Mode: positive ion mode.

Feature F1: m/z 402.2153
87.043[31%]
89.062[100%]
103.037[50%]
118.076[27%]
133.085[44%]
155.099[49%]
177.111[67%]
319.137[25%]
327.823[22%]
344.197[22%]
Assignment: Fragments with one fitting formula: 87.043 C4H7O2+. RT 2.5 min.

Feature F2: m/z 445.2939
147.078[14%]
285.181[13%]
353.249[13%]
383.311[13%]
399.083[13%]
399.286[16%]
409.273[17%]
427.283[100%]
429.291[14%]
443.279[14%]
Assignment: Ion formula probably C27H41O5+. Some main peaks are unassigned, so the spectrum may be mixed. RT 3.6 min.

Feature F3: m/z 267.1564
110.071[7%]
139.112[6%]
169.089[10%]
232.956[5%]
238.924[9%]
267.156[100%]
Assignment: Ion formula probably C13H24NaO4+. This scan alone may not settle the call. RT 4.4 min.

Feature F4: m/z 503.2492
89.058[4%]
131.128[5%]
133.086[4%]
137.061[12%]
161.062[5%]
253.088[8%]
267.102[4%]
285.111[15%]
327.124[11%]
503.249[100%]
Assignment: Fragments with one fitting formula: 133.086 C6H13O3+, 131.128 C5H15N4+. Often a marker: 133.086 (polyethylene glycol unit); isomers are possible. RT 2.6 min.

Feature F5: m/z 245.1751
86.097[3%]
87.044[12%] "C4H7O2+"
115.038[100%] "C5H7O3+"
116.043[5%]
133.050[9%] "C5H9O4+"
171.102[13%] "C9H15O3+ (loss of C4H10O)"
Assignment: Likely formula C13H24O4 ([M+H]+, ion C13H25O4+). Likely class: Fatty Acyls. RT 4.4 min.

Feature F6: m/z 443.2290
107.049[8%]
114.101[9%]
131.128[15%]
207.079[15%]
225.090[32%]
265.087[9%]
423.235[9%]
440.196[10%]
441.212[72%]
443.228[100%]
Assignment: Ion formula probably C23H31N4O5+. This scan alone may not settle the call. RT 2.7 min.

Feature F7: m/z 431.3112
106.050[46%] "C3H8NO3+"
116.033[35%] "C4H6NO3+"
145.060[56%] "C5H9N2O3+"
163.069[40%]
251.238[28%] "C17H31O+"
280.260[26%]
298.272[29%]
326.267[100%] "C19H36NO3+"
395.287[37%]
413.301[71%] "C22H41N2O5+ (loss of H2O)"
Assignment: Likely formula C22H42N2O6 ([M+H]+, ion C22H43N2O6+). Likely class: Carboxylic acids and derivatives. This scan alone may not settle the call. RT 4.3 min.
Structure candidates for C22H42N2O6 [M+H]+, most likely first: N-3-hydroxy-13-methyl-hexadecanoyl glycyl-serine, CC(C)CCCCCCCCCCCC(O)CC(=O)NCC(=O)NC(CO)C(=O)O, p=17% | CCCCCCCCCCCCCCC(O)CC(=O)NCC(=O)NC(CO)C(=O)O (in silico), p=4% | something else, p=79%

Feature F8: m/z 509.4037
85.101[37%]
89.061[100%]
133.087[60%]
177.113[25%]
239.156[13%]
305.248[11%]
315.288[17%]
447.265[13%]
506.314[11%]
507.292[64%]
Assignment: Ion formula probably C27H57O8+. RT 5.1 min.

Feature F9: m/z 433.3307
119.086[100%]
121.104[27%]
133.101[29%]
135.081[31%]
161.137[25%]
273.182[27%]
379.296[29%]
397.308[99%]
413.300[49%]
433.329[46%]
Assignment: Ion formula C27H45O4+; adduct and structure open. RT 3.7 min.

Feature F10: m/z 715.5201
99.081[9%] "C6H11O+"
101.096[5%] "C6H13O+"
117.091[100%] "C6H13O2+"
118.093[6%]
119.086[5%] "C9H11+"
155.086[5%] "C12H11+"
175.136[30%]
176.134[6%]
233.170[6%]
713.344[25%]
Assignment: Likely formula C36H74O13 ([M+H]+, ion C36H75O13+). Likely class: Organooxygen compounds. RT 3.5 min.
Structure candidates for C36H74O13 [M+H]+, most likely first: PPG (12), CC(O)COC(C)COC(C)COC(C)COC(C)COC(C)COC(C)COC(C)COC(C)COC(C)COC(C)COC(C)CO, p=43% | something else, p=57%

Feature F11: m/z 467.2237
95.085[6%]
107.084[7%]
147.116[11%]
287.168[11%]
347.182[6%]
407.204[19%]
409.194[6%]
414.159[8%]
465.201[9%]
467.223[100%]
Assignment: Ion formula probably C22H36NaO9+. This scan alone may not settle the call. RT 3.3 min.

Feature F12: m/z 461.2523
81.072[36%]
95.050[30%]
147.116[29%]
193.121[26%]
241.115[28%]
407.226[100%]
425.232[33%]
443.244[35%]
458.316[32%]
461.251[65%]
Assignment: Ion formula probably C26H37O7+. RT 3.0 min.

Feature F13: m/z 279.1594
109.101[7%] "C8H13+"
114.136[7%]
121.037[7%]
149.023[100%] "C8H5O3+"
161.087[6%]
167.035[11%] "C8H7O4+"
184.072[8%]
219.056[4%]
221.096[8%]
222.117[6%]
Assignment: Likely formula C16H22O4 ([M+H]+, ion C16H23O4+). Likely class: Benzene and substituted derivatives. RT 4.2 min.
Structure candidates for C16H22O4 [M+H]+, most likely first: Diisobutyl phthalate, CC(C)COC(=O)c1ccccc1C(=O)OCC(C)C, p=13% | Dibutyl phthalate, CCCCOC(=O)c1ccccc1C(=O)OCCCC, p=4% | Octyl hydrogen phthalate, CCCCCCCCOC(=O)c1ccccc1C(=O)O, p=4% | something else, p=79%

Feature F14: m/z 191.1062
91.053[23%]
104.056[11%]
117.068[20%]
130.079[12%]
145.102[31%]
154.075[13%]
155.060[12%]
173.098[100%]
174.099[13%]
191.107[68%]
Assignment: Likely formula C12H14O2 ([M+H]+, ion C12H15O2+). RT 3.4 min.

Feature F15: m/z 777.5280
117.092[25%]
159.120[10%]
175.132[11%] "C9H19O3+"
335.236[14%] "C24H31O+"
353.246[28%] "C24H33O2+"
354.261[10%]
371.255[25%]
389.267[100%] "C24H37O4+"
390.273[15%]
419.178[8%]
Assignment: Ion formula probably C48H73O8+. RT 3.7 min.

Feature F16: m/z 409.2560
81.072[3%]
83.085[4%] "C6H11+"
95.085[4%] "C7H11+"
152.146[2%]
207.209[3%]
289.216[3%] "C19H29O2+"
349.236[31%]
350.242[4%]
407.280[4%]
409.257[100%] "C21H38NaO6+ (precursor)"
Assignment: Likely formula C21H38O6 ([M+Na]+, ion C21H38NaO6+). RT 5.2 min.

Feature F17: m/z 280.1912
136.111[9%] "C9H14N+"
150.090[9%]
152.107[12%] "C9H14NO+"
154.084[5%]
182.117[5%] "C10H16NO2+ (loss of C6H10O)"
194.083[8%]
195.091[21%]
224.129[65%] "C12H18NO3+ (loss of C4H8)"
225.133[10%]
280.191[100%] "C16H26NO3+ (precursor)"
Assignment: Ion formula C16H26NO3+; adduct and structure open. This scan alone may not settle the call. RT 4.4 min.

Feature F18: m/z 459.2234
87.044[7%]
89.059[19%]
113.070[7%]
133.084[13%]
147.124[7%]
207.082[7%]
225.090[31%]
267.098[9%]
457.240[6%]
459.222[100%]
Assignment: Fragments with one fitting formula: 147.124 C5H15N4O+, 113.070 C5H9N2O+, 89.059 C4H9O2+, 87.044 C4H7O2+. Often a marker: 89.059 (polyethylene glycol unit); isomers are possible. RT 2.6 min.

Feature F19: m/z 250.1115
134.045[15%] "C5H4N5+"
143.892[15%]
165.023[13%] "C6H5N4S+ (loss of C5H11N)"
177.064[9%]
182.050[100%] "C6H8N5S+ (loss of C5H8)"
193.080[14%] "C10H13N2S+ (loss of CH3N3)"
206.099[10%]
208.172[10%]
241.131[12%]
250.111[84%] "C11H16N5S+ (precursor)"
Assignment: Likely formula C11H15N5S ([M+H]+, ion C11H16N5S+). This scan alone may not settle the call. RT 3.1 min.
Structure candidates for C11H15N5S [M+H]+, most likely first: N-(3-methylbut-2-enyl)-2-methylsulfanyl-7H-purin-6-amine, CSc1nc(NCC=C(C)C)c2[nH]cnc2n1, p=13% | something else, p=87%

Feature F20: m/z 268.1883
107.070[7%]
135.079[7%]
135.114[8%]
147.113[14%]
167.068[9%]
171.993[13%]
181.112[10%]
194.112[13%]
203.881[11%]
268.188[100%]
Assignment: Ion formula probably C13H27NNaO3+. This ion alone may not settle the call. RT 3.2 min.

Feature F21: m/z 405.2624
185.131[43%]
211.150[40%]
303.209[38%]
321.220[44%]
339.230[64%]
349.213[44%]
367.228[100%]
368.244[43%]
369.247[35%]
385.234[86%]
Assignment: Likely formula C24H36O5 ([M+H]+, ion C24H37O5+). RT 3.0 min.

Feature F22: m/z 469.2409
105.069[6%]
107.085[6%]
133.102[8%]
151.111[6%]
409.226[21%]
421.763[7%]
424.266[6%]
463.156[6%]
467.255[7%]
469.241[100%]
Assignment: Fragments with one fitting formula: 107.085 C8H11+, 105.069 C8H9+. RT 3.8 min.

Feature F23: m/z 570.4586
85.103[22%]
89.060[100%] "C4H9O2+"
133.086[88%] "C6H13O3+"
166.092[25%]
177.113[61%] "C8H17O4+"
271.256[32%]
283.184[23%]
553.429[65%] "C29H61O9+ (loss of NH3)"
554.437[29%]
570.457[50%] "C29H64NO9+ (precursor)"
Assignment: Ion formula probably C29H64NO9+. RT 5.1 min.
Structure candidates for C29H60O9 [M+NH4]+, most likely first: CCCCCCCCCCCCCOCCOCCOCCOCCOCCOCCOCCOCCO, p=15% | CC(C)CCCCCCCCCCOCCOCCOCCOCCOCCOCCOCCOCCO, p=4% | something else, p=81%

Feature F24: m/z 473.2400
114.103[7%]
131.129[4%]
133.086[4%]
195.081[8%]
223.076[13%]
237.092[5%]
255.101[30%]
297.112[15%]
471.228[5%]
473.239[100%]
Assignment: Fragments with one fitting formula: 133.086 C6H13O3+, 131.129 C5H15N4+. RT 2.6 min.

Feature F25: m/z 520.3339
89.060[48%] "C4H9O2+"
133.085[100%] "C6H13O3+"
177.114[22%] "C11H15NO+•"
227.121[10%]
253.160[11%]
331.938[11%]
358.748[12%]
503.308[42%] "C22H47O12+ (loss of NH3)"
504.307[13%]
520.330[11%] "C22H50NO12+ (precursor)"
Assignment: Ion formula probably C22H50NO12+. Likely class: Organooxygen compounds. RT 1.6 min.

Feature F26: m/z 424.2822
118.074[5%]
155.014[6%]
198.053[8%] "C5H13NO5P+"
216.139[6%] "C14H18NO+"
252.269[47%] "C17H34N+"
253.272[5%]
269.854[5%]
270.279[15%] "C17H36NO+"
406.270[26%] "C20H41NO5P+ (loss of H2O)"
424.283[100%] "C20H43NO6P+ (precursor)"
Assignment: A weak lead: LPE O-15:1, C20H42NO6P, [M+H]+. This scan alone may not settle the call. RT 4.2 min.

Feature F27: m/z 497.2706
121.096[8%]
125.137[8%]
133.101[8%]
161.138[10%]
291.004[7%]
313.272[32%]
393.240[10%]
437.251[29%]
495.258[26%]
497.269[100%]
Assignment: Fragments with one fitting formula: 133.101 C10H13+. RT 4.2 min.

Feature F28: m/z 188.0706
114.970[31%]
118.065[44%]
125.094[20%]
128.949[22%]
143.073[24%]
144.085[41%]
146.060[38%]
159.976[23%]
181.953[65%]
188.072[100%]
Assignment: Losses from the precursor: C2H2O to 146.060. Fragments with one fitting formula: 118.065 C8H8N+. RT 0.6 min.

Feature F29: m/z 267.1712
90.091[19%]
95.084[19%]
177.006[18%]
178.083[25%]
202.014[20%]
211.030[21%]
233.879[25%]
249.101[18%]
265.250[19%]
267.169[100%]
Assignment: Ion formula probably C14H23N2O3+. This scan alone may not settle the call. RT 0.5 min.

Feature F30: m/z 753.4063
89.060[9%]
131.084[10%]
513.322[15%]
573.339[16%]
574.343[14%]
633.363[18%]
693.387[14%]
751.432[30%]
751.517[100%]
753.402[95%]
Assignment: Losses from the precursor: C2H4O2 to 693.387. Fragments with one fitting formula: 89.060 C4H9O2+. RT 4.8 min.

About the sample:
Species: Homo sapiens
Mass spectrometer: maXis
Extract: 90% ethanol
Material: feces (swab extract)
Method: RP C18 LC-MS/MS positive, maXis qTOF
Title: AMG 500 antibiotics 09222016
